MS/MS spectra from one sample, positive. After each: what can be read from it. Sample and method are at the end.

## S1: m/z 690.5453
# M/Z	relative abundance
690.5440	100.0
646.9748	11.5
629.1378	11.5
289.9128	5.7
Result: Reads as inorganic or metal-containing ion. Estimated probability 0.65. RT = 5.9 min

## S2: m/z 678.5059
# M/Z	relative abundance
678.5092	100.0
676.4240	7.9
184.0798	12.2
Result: Best ion formula, uncertain: C36H73NO8P+. RT = 7.4 min

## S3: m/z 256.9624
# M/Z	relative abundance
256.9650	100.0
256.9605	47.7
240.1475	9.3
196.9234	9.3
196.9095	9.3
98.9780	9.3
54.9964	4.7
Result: Reads as inorganic or metal-containing ion. Estimated probability 0.65. RT = 3.3 min

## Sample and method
Sample origin: Homo sapiens
Preparation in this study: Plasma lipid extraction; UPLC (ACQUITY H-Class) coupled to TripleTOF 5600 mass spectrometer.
Material: plasma
Dataset: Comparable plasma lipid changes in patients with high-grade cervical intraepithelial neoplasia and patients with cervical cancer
